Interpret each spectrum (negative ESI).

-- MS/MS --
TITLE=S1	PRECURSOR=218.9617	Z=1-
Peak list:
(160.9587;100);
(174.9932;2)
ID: The ion is C8H5Cl2O3-. Some main peaks are unassigned, so the spectrum may be mixed. Eluted at 1920 s. Collision energy 35.

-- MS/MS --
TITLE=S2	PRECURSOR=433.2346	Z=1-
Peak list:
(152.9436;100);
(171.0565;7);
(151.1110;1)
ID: Ion formula probably C21H38O7P-. A better scan would help confirm this. Some main peaks are unassigned, so the spectrum may be mixed. Eluted at 1921 s. Collision energy 35.

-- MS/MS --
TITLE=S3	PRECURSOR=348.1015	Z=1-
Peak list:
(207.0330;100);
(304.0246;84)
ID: [M-H]- of C16H19N3O4S; a weak lead is Ampicillin, CC1(C)SC2C(NC(=O)C(N)c3ccccc3)C(=O)N2C1C(=O)O or something close to it. A better scan would help confirm this. (p = 0.68). Eluted at 1922 s. Collision energy 35.
Chance of each structure for C16H19N3O4S [M-H]-: Ampicillin, CC1(C)SC2C(NC(=O)C(N)c3ccccc3)C(=O)N2C1C(=O)O (0.68); Penicillin T, CC1(C)SC2C(NC(=O)Cc3ccc(N)cc3)C(=O)N2C1C(=O)O (0.03); something else (0.29)

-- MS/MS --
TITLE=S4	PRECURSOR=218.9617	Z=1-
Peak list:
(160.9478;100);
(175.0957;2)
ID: Ion formula probably C8H5Cl2O3-. Some main peaks are unassigned, so the spectrum may be mixed. Eluted at 1922 s. Collision energy 35.

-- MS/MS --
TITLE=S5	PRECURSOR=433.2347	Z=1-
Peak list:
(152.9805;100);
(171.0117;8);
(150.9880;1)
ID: Ion formula probably C21H38O7P-. A better scan would help confirm this. Some main peaks are unassigned, so the spectrum may be mixed. Eluted at 1923 s. Collision energy 35.

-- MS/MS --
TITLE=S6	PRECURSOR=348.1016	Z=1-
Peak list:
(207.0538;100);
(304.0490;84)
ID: [M-H]- of C16H19N3O4S; a weak lead is Ampicillin, CC1(C)SC2C(NC(=O)C(N)c3ccccc3)C(=O)N2C1C(=O)O or something close to it. A better scan would help confirm this. (p = 0.68). Eluted at 1923 s. Collision energy 35.
Chance of each structure for C16H19N3O4S [M-H]-: Ampicillin, CC1(C)SC2C(NC(=O)C(N)c3ccccc3)C(=O)N2C1C(=O)O (0.68); Penicillin T, CC1(C)SC2C(NC(=O)Cc3ccc(N)cc3)C(=O)N2C1C(=O)O (0.03); something else (0.29)

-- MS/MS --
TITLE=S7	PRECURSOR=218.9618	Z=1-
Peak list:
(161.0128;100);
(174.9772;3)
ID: Ion formula probably C8H5Cl2O3-. A better scan would help confirm this. Some main peaks are unassigned, so the spectrum may be mixed. Eluted at 1924 s. Collision energy 35.

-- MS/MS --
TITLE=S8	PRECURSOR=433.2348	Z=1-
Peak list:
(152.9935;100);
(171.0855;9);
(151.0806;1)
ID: Ion formula probably C21H38O7P-. Some main peaks are unassigned, so the spectrum may be mixed. Eluted at 1925 s. Collision energy 35.

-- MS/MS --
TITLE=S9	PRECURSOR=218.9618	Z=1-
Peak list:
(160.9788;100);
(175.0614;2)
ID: Ion formula probably C8H5Cl2O3-. Some main peaks are unassigned, so the spectrum may be mixed. Eluted at 1925 s. Collision energy 35.

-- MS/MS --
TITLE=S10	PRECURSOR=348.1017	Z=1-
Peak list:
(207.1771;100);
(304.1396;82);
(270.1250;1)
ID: Ion formula probably C16H18N3O4S-. A better scan would help confirm this. Some main peaks are unassigned, so the spectrum may be mixed. Eluted at 1925 s. Collision energy 35.

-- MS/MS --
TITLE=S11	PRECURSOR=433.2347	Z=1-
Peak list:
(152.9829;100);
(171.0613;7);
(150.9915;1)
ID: Ion formula probably C21H38O7P-. A better scan would help confirm this. Eluted at 1927 s. Collision energy 35.

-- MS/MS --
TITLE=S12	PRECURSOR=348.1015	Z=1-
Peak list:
(207.0492;100) "C11H11O2S-";
(304.1528;87);
(270.2607;1)
ID: [M-H]- of C16H19N3O4S; a weak lead is Ampicillin, CC1(C)SC2C(NC(=O)C(N)c3ccccc3)C(=O)N2C1C(=O)O or something close to it. A better scan would help confirm this. (p = 0.54). Eluted at 1927 s. Collision energy 35.
Chance of each structure for C16H19N3O4S [M-H]-: Ampicillin, CC1(C)SC2C(NC(=O)C(N)c3ccccc3)C(=O)N2C1C(=O)O (0.54); Penicillin T, CC1(C)SC2C(NC(=O)Cc3ccc(N)cc3)C(=O)N2C1C(=O)O (0.03); something else (0.43)

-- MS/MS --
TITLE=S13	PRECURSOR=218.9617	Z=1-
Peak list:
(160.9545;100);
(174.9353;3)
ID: Ion formula probably C8H5Cl2O3-. Some main peaks are unassigned, so the spectrum may be mixed. Eluted at 1927 s. Collision energy 35.

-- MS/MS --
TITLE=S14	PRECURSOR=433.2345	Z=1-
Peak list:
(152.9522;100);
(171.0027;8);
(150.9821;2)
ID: Ion formula probably C21H38O7P-. A better scan would help confirm this. Some main peaks are unassigned, so the spectrum may be mixed. Eluted at 1928 s. Collision energy 35.

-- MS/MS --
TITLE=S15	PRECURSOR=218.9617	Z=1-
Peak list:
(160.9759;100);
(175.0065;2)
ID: Ion formula probably C8H5Cl2O3-. Some main peaks are unassigned, so the spectrum may be mixed. Eluted at 1929 s. Collision energy 35.

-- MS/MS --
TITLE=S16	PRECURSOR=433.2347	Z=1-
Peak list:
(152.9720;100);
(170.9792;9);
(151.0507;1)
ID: Ion formula probably C21H38O7P-. A better scan would help confirm this. Some main peaks are unassigned, so the spectrum may be mixed. Eluted at 1930 s. Collision energy 35.

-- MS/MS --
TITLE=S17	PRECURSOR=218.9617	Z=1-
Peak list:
(160.9564;100) "C6H3Cl2O- loss of C2H2O2";
(175.0075;3)
ID: The ion is C8H5Cl2O3-. (p = 0.96). Eluted at 1930 s. Collision energy 35.

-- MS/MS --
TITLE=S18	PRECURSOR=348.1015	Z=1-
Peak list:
(207.0557;100) "C13H7N2O-";
(304.0930;81);
(270.1873;1)
ID: [M-H]- of C16H19N3O4S; probably Ampicillin, CC1(C)SC2C(NC(=O)C(N)c3ccccc3)C(=O)N2C1C(=O)O or a near isomer. (p = 0.71). Eluted at 1931 s. Collision energy 35.
Chance of each structure for C16H19N3O4S [M-H]-: Ampicillin, CC1(C)SC2C(NC(=O)C(N)c3ccccc3)C(=O)N2C1C(=O)O (0.28); Penicillin T, CC1(C)SC2C(NC(=O)Cc3ccc(N)cc3)C(=O)N2C1C(=O)O (0.04); something else (0.68)

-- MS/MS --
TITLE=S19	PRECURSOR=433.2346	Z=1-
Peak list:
(153.0678;100) "C5H14O3P-";
(171.0634;8);
(151.0531;1)
ID: A weak lead: LPA 18:2, C21H39O7P, [M-H]-. A better scan would help confirm this. (p = 0.67). Eluted at 1932 s. Collision energy 35.

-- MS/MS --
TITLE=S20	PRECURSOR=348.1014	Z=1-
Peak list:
(207.0952;100) "C11H15N2S-";
(304.1383;89);
(270.1897;1)
ID: [M-H]- of C16H19N3O4S; a weak lead is Ampicillin, CC1(C)SC2C(NC(=O)C(N)c3ccccc3)C(=O)N2C1C(=O)O or something close to it. A better scan would help confirm this. (p = 0.54). Eluted at 1932 s. Collision energy 35.
Chance of each structure for C16H19N3O4S [M-H]-: Ampicillin, CC1(C)SC2C(NC(=O)C(N)c3ccccc3)C(=O)N2C1C(=O)O (0.54); Penicillin T, CC1(C)SC2C(NC(=O)Cc3ccc(N)cc3)C(=O)N2C1C(=O)O (0.03); something else (0.43)

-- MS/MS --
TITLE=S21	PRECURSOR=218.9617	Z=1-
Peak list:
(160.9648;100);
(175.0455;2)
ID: Ion formula probably C8H5Cl2O3-. Some main peaks are unassigned, so the spectrum may be mixed. Eluted at 1932 s. Collision energy 35.

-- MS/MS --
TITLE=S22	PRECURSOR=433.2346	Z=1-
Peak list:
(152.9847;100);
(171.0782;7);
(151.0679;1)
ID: Ion formula probably C21H38O7P-. A better scan would help confirm this. Some main peaks are unassigned, so the spectrum may be mixed. Eluted at 1933 s. Collision energy 35.

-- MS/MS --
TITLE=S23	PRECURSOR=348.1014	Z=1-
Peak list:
(207.0337;100);
(304.0664;81) "C15H14NO4S- loss of CH4N2"
ID: [M-H]- of C16H19N3O4S; a weak lead is Ampicillin, CC1(C)SC2C(NC(=O)C(N)c3ccccc3)C(=O)N2C1C(=O)O or something close to it. A better scan would help confirm this. (p = 0.54). Eluted at 1934 s. Collision energy 35.
Chance of each structure for C16H19N3O4S [M-H]-: Ampicillin, CC1(C)SC2C(NC(=O)C(N)c3ccccc3)C(=O)N2C1C(=O)O (0.54); Penicillin T, CC1(C)SC2C(NC(=O)Cc3ccc(N)cc3)C(=O)N2C1C(=O)O (0.03); something else (0.43)

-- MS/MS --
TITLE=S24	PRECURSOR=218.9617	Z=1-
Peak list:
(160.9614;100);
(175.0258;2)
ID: The ion is C8H5Cl2O3-. Some main peaks are unassigned, so the spectrum may be mixed. Eluted at 1934 s. Collision energy 35.

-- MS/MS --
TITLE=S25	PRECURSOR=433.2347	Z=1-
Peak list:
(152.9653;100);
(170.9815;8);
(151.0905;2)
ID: Ion formula probably C21H38O7P-. A better scan would help confirm this. Some main peaks are unassigned, so the spectrum may be mixed. Eluted at 1935 s. Collision energy 35.

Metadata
Listed for the study as a whole: Jatropha curcas, blank sample
Instrument: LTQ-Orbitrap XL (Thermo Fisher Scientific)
Sample: dev stage: stage 3; tissue: fruit; organism: Jatropha curcas
Title: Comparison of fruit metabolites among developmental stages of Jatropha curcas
